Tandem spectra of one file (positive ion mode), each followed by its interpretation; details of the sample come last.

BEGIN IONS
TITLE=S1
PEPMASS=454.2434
93.0699 41 C7H9+
95.0492 43 C6H7O+
95.0855 43 C7H11+
107.0854 45 C8H11+
109.0649 41 C7H9O+
109.1013 43 C8H13+
119.0857 50 C9H11+
121.1010 39 C9H13+
133.1012 38 C10H13+
135.0804 38 C9H11O+
145.1011 44 C11H13+
161.0961 43 C11H13O+
267.1389 40
271.1332 44
285.1487 39
299.1283 43
299.1641 54
309.1487 38 C20H21O3+
313.1435 39
313.1800 40 C20H25O3+
317.1386 37
327.1595 64 C20H23O4+
341.1750 62 C21H25O4+
345.1330 46
345.1705 38 C20H25O5+
355.1543 40 C21H23O5+ (C2H13NO3 lost)
359.1487 52 C20H23O6+ (C3H13NO2 lost)
359.1863 74 C21H27O5+ (C2H9NO3 lost)
369.1696 47 C22H25O5+ (CH11NO3 lost)
373.2023 40 C22H29O5+ (CH7NO3 lost)
387.1804 75 C22H27O6+ (CH9NO2 lost)
401.1921 48
405.1526 52
405.1918 77 C22H29O7+ (CH7NO lost)
419.2104 100
437.2294 45
END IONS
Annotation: C23H36NO8+; most likely C23H32O8 as [M+NH4]+. No structure assigned. Elutes at 8.4 min.

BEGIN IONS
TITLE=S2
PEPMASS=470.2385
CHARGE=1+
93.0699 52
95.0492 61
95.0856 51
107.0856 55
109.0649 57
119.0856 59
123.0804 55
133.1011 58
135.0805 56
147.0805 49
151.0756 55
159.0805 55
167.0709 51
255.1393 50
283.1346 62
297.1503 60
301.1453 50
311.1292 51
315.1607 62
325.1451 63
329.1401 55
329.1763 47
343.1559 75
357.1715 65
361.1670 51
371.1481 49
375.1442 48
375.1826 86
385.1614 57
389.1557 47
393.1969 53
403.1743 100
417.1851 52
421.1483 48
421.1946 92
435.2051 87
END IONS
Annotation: C23H36NO9+; most likely C23H32O9 as [M+NH4]+. No structure assigned. Elutes at 8.2 min.

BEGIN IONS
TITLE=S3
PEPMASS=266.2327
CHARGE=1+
97.1012 9 C7H13+
99.0806 2
101.0962 4
107.0854 2
109.1013 1
115.1118 76 C7H15O+
117.0911 40 C6H13O2+
119.0856 1
133.1013 2
135.1015 1
145.1014 1
146.1047 1
147.1168 2
171.0806 6
173.0963 1
173.1537 100 C10H21O2+ (C3H11NO2 lost)
175.1330 2
188.1167 1
189.0912 1
192.1089 1
192.1375 2
199.0755 3
203.1433 1
206.0909 1
206.1269 2
206.1534 1
217.0866 2
231.1011 3
231.1378 1
231.1958 2
234.1177 2
234.1477 3
235.0967 1
249.1511 4
249.2063 59 C13H29O4+ (NH3 lost)
END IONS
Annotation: Tentatively Tri(propylene glycol) butyl ether, CCCCOCC(C)OCC(C)OCC(C)O (C13H28O4, [M+NH4]+). Class: Organooxygen compounds. Elutes at 8.2 min.
Possible structures for C13H28O4 [M+NH4]+ (probability): Tri(propylene glycol) butyl ether, CCCCOCC(C)OCC(C)OCC(C)O (70%); 3-[3-(3-butoxypropoxy)propoxy]propan-1-ol, CCCCOCCCOCCCOCCCO (8%); not listed (22%)

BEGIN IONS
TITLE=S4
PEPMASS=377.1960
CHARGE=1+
81.0700 40 C6H9+
93.0700 53 C7H9+
95.0492 36 C6H7O+
95.0855 46 C7H11+
98.9842 90
107.0856 52 C8H11+
109.0649 41 C7H9O+
109.1013 38 C8H13+
119.0855 49 C9H11+
121.1012 38 C9H13+
123.0805 42 C8H11O+
133.1012 45 C10H13+
135.0803 45 C9H11O+
143.0105 90
145.1012 48 C11H13+
149.0961 38 C10H13O+
157.1012 41 C12H13+
161.0961 46 C11H13O+
171.1165 38 C13H15+
173.0959 41 C12H13O+
225.1277 42 C16H17O+
229.1224 36 C15H17O2+
239.1434 46 C17H19O+
243.1007 45
257.1179 36 C16H17O3+
257.1529 38 C17H21O2+
267.1379 44 C18H19O2+
281.1534 39 C19H21O2+ (C2H8O4 lost)
285.1489 55 C18H21O3+ (C3H8O3 lost)
299.1643 70 C19H23O3+ (C2H6O3 lost)
303.1587 75 C18H23O4+ (C3H6O2 lost)
317.1750 48 C19H25O4+ (C2H4O2 lost)
327.1592 56 C20H23O4+ (CH6O2 lost)
345.1699 100 C20H25O5+ (CH4O lost)
359.1853 67 C21H27O5+ (H2O lost)
377.1959 91 precursor
END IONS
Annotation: C21H29O6+; most likely C21H28O6 as [M+H]+. No structure assigned. Elutes at 8.7 min.

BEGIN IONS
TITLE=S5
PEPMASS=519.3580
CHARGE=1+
214.1590 23 C15H20N+
215.1668 2
216.1747 2
228.1747 2
229.1826 16 C16H23N+•
256.2059 10 C18H26N+
324.2686 5 C23H34N+
364.2635 1
475.3684 100 C32H47N2O+ (CO2 lost)
519.3581 51 precursor
END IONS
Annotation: C33H47N2O3+; most likely C33H46N2O3 as [M+H]+. No structure assigned. Elutes at 8.5 min.

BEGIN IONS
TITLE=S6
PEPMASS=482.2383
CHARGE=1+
81.0701 73 C6H9+
93.0699 72 C7H9+
95.0492 76 C6H7O+
95.0857 62 C7H11+
97.0649 56 C6H9O+
99.0440 52 C5H7O2+
105.0699 71 C8H9+
107.0856 77 C8H11+
109.0650 82 C7H9O+
109.1012 55 C8H13+
119.0856 100 C9H11+
121.0648 53 C8H9O+
123.0805 60 C8H11O+
133.1012 71 C10H13+
135.0805 59 C9H11O+
137.0599 54 C8H9O2+
145.1015 64 C11H13+
147.0803 54 C10H11O+
155.0706 60 C8H11O3+
157.1014 64 C12H13+
159.1171 54 C12H15+
161.0961 58 C11H13O+
165.0910 57 C10H13O2+
171.1167 52 C13H15+
173.0960 52 C12H13O+
177.0912 54 C11H13O2+
313.1439 57
327.1595 60
355.1544 71 C21H23O5+
369.1710 61 C22H25O5+
373.1646 64 C21H25O6+
387.1791 99
415.1692 96
433.1867 86 C23H29O8+ (CH7NO lost)
447.1931 87
465.2142 54
END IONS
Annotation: C24H36NO9+; most likely C24H32O9 as [M+NH4]+. No structure assigned. A better scan would help confirm this. Elutes at 8.5 min.

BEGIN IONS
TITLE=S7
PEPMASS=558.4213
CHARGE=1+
81.0701 2
93.0699 2
95.0492 3
95.0855 2
97.0649 3
99.0804 5 C6H11O+
101.0961 4 C6H13O+
105.0699 2
107.0855 2
109.0648 2
109.1013 1
115.0392 1
115.0754 13 C6H11O2+
117.0910 100 C6H13O2+
119.0855 2
121.0647 1
123.0802 2
131.0704 1
133.1012 1
135.0806 2
145.1012 2
147.0801 2
149.0963 2
155.0702 1
161.0966 2
163.0758 2
165.0912 2
167.0703 2
175.0752 1
175.1330 44 C9H19O3+
233.1749 16 C12H25O4+
251.1847 2
291.2171 3
309.2264 2
447.3460 2
541.3937 3
END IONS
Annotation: Tentatively PPG (9), CC(O)COC(C)COC(C)COC(C)COC(C)COC(C)COC(C)COC(C)COC(C)CO (C27H56O10, [M+NH4]+). Class: Organooxygen compounds. Elutes at 8.6 min.
Possible structures for C27H56O10 [M+NH4]+ (probability): PPG (9), CC(O)COC(C)COC(C)COC(C)COC(C)COC(C)COC(C)COC(C)COC(C)CO (66%); not listed (34%)

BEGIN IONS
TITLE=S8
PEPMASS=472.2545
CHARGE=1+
81.0701 38 C6H9+
93.0700 48 C7H9+
95.0493 45 C6H7O+
95.0857 42 C7H11+
107.0856 49 C8H11+
109.0649 53 C7H9O+
109.1012 41 C8H13+
119.0856 50 C9H11+
121.0648 38 C8H9O+
121.1012 35 C9H13+
123.0805 48 C8H11O+
133.1013 37 C10H13+
135.0806 45 C9H11O+
137.0598 34 C8H9O2+
145.1012 37 C11H13+
149.0964 37 C10H13O+
151.0756 39 C9H11O2+
161.0963 37 C11H13O+
167.0708 35 C9H11O3+
191.1067 35 C12H15O2+
201.0917 35 C13H13O2+
271.1331 36
285.1127 35
285.1487 39
299.1281 35
309.1450 100
313.1439 36
317.1386 45
327.1593 38 C20H23O4+
331.1548 40
345.1329 41
345.1704 57 C20H25O5+
363.1433 43
377.1562 43
405.1962 57
423.1557 51
END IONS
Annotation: Composition C23H38NO9+; not identified further. Another ion of the same compound would help confirm this. Elutes at 8.7 min.

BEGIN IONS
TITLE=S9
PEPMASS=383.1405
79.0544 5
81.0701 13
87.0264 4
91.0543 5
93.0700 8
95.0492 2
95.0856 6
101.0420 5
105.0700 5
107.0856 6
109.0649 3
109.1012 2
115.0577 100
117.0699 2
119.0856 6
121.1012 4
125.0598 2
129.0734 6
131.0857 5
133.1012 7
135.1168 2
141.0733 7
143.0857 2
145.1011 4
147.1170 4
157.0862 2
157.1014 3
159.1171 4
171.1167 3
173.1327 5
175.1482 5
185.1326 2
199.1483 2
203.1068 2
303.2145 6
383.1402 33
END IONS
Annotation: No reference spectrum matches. No formula scored well. Small ions: 133.1012 C10H13+, 131.0857 C10H11+, 119.0856 C9H11+, 107.0856 C8H11+, 95.0856 C7H11+, 93.0700 C7H9+, 81.0701 C6H9+, 79.0544 C6H7+. Elutes at 8.4 min.

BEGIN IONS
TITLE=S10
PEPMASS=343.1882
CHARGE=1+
83.0857 47 C6H11+
95.0855 28 C7H11+
98.9843 92 H4O4P+
101.0962 37 C6H13O+
105.0699 23 C8H9+
107.0856 28 C8H11+
109.0649 24 C7H9O+
119.0856 30 C9H11+
121.1013 24 C9H13+
123.0806 25 C8H11O+
124.9999 31 C2H6O4P+
133.1013 23 C10H13+
135.0804 26 C9H11O+
143.0106 74 C2H8O5P+
145.1012 27 C11H13+
149.0963 25 C10H13O+
159.0807 29 C11H11O+
159.1168 23 C12H15+
163.0756 23 C10H11O2+
172.1697 56
173.0963 35 C12H13O+
177.0914 29 C11H13O2+
187.1116 26 C13H15O+
191.1066 30 C12H15O2+
199.0735 32 C6H16O5P+
201.0910 34
205.0860 41
205.1222 27 C13H17O2+
219.1015 35
233.1171 42
243.0998 100 C8H20O6P+
247.0949 27 C7H20O7P+ (C7H12 lost)
251.1261 28
261.1125 28
279.1223 30
343.1902 45 precursor
END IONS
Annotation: C14H32O7P+; most likely C14H31O7P as [M+H]+. No structure assigned. Elutes at 8.5 min.
Possible structures for C14H31O7P [M+H]+ (probability): bis(2-butoxyethyl) 2-hydroxyethyl phosphate, CCCCOCCOP(=O)(OCCO)OCCOCCCC (18%); not listed (82%)

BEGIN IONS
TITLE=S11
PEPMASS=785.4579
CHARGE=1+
79.0546 3 C6H7+
81.0700 3 C6H9+
91.0544 2 C7H7+
93.0698 4 C7H9+
95.0492 5 C6H7O+
95.0857 3 C7H11+
98.0967 3 C6H12N+
105.0701 3 C8H9+
107.0856 3 C8H11+
109.0649 3 C7H9O+
109.1013 2 C8H13+
110.0967 4 C7H12N+
111.0437 2 C6H7O2+
112.1121 3 C7H14N+
119.0856 2 C9H11+
121.0649 2 C8H9O+
121.1014 2 C9H13+
123.0805 3 C8H11O+
124.1123 2 C8H14N+
125.0596 2 C7H9O2+
131.0859 3 C10H11+
135.0805 5 C9H11O+
138.1279 2 C9H16N+
143.0859 2 C11H11+
145.1015 2 C11H13+
147.0804 3 C10H11O+
149.0965 2 C10H13O+
161.0964 2 C11H13O+
173.0975 2
671.4057 2 C41H55N2O6+
689.4200 6
707.4275 14 C41H59N2O8+ (C2H6O3 lost)
725.4376 30 C41H61N2O9+ (C2H4O2 lost)
749.4400 2
767.4487 7 C43H63N2O10+ (H2O lost)
785.4594 100 precursor
END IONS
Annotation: Tentative composition C43H65N2O11+. Elutes at 8.7 min.

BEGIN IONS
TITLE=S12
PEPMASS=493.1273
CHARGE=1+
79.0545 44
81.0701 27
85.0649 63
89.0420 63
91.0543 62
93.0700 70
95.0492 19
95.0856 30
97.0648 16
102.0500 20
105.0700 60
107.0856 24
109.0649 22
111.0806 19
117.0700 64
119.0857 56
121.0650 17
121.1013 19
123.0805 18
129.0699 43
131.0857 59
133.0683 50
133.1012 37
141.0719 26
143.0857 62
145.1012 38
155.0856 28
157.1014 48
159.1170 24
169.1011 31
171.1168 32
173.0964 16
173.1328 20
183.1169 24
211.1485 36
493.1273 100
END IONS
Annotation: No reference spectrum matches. Candidate ion formulas, none certain: C22H25N2O9S+ (score 0.45, explains 100%). Small ions: 173.1328 C13H17+, 171.1168 C13H15+, 169.1011 C13H13+, 159.1170 C12H15+, 157.1014 C12H13+, 155.0856 C12H11+, 145.1012 C11H13+, 143.0857 C11H11+, 133.1012 C10H13+, 131.0857 C10H11+, 129.0699 C10H9+, 123.0805 C8H11O+, 121.1013 C9H13+, 121.0650 C8H9O+, 119.0857 C9H11+, 117.0700 C9H9+, 111.0806 C7H11O+, 109.0649 C7H9O+, 107.0856 C8H11+, 105.0700 C8H9+, 97.0648 C6H9O+, 95.0856 C7H11+, 95.0492 C6H7O+, 93.0700 C7H9+, 91.0543 C7H7+, 85.0649 C5H9O+, 81.0701 C6H9+, 79.0545 C6H7+. Possible markers: 91.0543 (benzyl or tropylium). Elutes at 8.4 min.

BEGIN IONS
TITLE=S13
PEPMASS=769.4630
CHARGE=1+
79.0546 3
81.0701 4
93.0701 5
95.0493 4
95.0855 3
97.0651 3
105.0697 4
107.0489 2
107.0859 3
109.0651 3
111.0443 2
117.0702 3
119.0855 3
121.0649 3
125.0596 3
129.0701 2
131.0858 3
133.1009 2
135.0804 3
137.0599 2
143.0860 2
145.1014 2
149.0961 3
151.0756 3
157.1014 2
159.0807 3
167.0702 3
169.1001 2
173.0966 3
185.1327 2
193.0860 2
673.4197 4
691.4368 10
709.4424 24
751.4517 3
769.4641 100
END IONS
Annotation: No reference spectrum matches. No formula scored well. Losses from the precursor: H2O to 751.4517, C2H4O2 to 709.4424. Small ions: 157.1014 C12H13+, 151.0756 C9H11O2+, 149.0961 C10H13O+, 145.1014 C11H13+, 143.0860 C11H11+, 137.0599 C8H9O2+, 135.0804 C9H11O+, 133.1009 C10H13+, 131.0858 C10H11+, 129.0701 C10H9+, 125.0596 C7H9O2+, 121.0649 C8H9O+, 119.0855 C9H11+, 117.0702 C9H9+, 111.0443 C6H7O2+, 109.0651 C7H9O+, 107.0859 C8H11+, 107.0489 C7H7O+, 105.0697 C8H9+, 97.0651 C6H9O+, 95.0855 C7H11+, 95.0493 C6H7O+, 93.0701 C7H9+, 81.0701 C6H9+, 79.0546 C6H7+. Elutes at 8.7 min.

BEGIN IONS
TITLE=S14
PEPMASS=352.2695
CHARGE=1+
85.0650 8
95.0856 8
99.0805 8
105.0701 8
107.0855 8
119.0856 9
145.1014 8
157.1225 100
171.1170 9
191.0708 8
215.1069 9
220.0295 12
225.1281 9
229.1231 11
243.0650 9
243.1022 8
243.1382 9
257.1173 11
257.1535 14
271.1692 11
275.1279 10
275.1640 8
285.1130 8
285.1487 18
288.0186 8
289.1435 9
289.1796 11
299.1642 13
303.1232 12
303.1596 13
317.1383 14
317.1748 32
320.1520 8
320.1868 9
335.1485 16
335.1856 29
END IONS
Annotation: [M+NH4]+ of C17H34O6; a weak lead is 2-[2-[2-(2-ethoxyethoxy)ethoxy]ethoxy]ethyl heptanoate, CCCCCCC(=O)OCCOCCOCCOCCOCC or something close to it. Elutes at 8.3 min.

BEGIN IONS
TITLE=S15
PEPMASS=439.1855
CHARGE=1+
81.0701 2
93.0700 2
95.0492 3
95.0856 2
107.0855 3
109.0648 2
119.0854 3
121.1012 2
123.0805 3
133.1013 2
135.0805 2
145.1015 3
157.1015 2
161.0964 2
171.1167 2
173.0963 2
200.0705 2
243.1138 11 C14H15N2O2+
269.1181 2
295.1439 3
305.1287 15 C19H17N2O2+
311.1387 13 C18H19N2O3+
319.1448 5 C20H19N2O2+
323.1393 73 C19H19N2O3+
337.1548 15 C20H21N2O3+
347.1401 11 C21H19N2O3+ (C3H8O3 lost)
353.1488 3
361.1554 28 C22H21N2O3+ (C2H6O3 lost)
365.1499 100 C21H21N2O4+ (C3H6O2 lost)
379.1665 7 C22H23N2O4+ (C2H4O2 lost)
389.1508 10 C23H21N2O4+ (CH6O2 lost)
395.1988 3
397.1762 38 C22H25N2O5+ (C2H2O lost)
407.1608 15 C23H23N2O5+ (CH4O lost)
421.1760 17 C24H25N2O5+ (H2O lost)
439.1864 24 precursor
END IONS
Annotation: C24H27N2O6+; most likely C24H26N2O6 as [M+H]+. No structure assigned. Elutes at 8.5 min.

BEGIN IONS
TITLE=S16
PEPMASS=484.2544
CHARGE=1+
81.0701 59 C6H9+
93.0700 64 C7H9+
95.0492 72 C6H7O+
95.0856 58 C7H11+
105.0699 57 C8H9+
107.0856 62 C8H11+
109.0649 74 C7H9O+
119.0854 64 C9H11+
121.1014 54 C9H13+
123.0806 58 C8H11O+
133.1011 62 C10H13+
135.0805 64 C9H11O+
145.1015 56 C11H13+
147.0808 50 C10H11O+
149.0959 56 C10H13O+
161.0962 57 C11H13O+
167.0708 57 C9H11O3+
187.1119 55 C13H15O+
191.1065 52 C12H15O2+
203.1068 52 C13H15O2+
297.1495 55
311.1653 55
315.1237 54
339.1602 55 C21H23O4+
357.1336 52
357.1711 65
371.1872 55
385.1651 53 C22H25O6+ (C2H13NO3 lost)
389.1533 60
389.2017 62
399.1792 52
417.1943 100
431.2022 53
435.1645 66
435.2163 56
449.2248 57
END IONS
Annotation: C24H38NO9+; most likely C24H34O9 as [M+NH4]+. No structure assigned. Elutes at 8.5 min.

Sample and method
MS platform: Q Exactive
Study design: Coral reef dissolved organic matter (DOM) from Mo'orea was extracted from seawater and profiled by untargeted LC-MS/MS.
Run type: standard
Method: Q Exactive LC-MS/MS, PPL extract
Data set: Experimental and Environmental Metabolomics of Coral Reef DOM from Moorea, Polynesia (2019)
